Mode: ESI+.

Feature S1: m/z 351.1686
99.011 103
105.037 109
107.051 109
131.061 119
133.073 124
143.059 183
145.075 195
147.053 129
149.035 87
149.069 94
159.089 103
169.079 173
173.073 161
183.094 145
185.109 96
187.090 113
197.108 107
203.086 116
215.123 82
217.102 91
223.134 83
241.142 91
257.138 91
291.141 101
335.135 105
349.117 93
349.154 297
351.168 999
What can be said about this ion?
Ion formula probably C19H24N2NaO3+. tR 2.9 min.

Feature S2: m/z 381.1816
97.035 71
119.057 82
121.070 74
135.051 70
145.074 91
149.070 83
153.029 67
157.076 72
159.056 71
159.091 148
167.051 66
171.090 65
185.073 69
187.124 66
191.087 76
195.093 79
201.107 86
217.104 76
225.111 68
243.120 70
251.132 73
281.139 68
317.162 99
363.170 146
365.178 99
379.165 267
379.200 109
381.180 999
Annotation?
Likely formula C22H24N2O4 ([M+H]+, ion C22H25N2O4+). tR 2.9 min.

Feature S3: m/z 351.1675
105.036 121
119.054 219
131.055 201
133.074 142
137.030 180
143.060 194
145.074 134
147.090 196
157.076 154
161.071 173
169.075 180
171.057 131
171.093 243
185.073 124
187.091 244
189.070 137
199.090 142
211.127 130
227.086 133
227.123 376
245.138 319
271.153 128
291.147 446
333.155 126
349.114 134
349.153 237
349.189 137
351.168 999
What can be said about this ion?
Losses from the precursor: H2O to 333.155. Low-mass fragments fit 157.076 C10H9N2+, 143.060 C9H7N2+. No formula scored well. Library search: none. tR 2.9 min.

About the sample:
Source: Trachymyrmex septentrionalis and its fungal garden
Mass spectrometer: impact HD
Extract: dichloromethane:methanol 2:1
Latitude and longitude as deposited: 34.93 N, 79.35 W
Material: fungus garden
Study: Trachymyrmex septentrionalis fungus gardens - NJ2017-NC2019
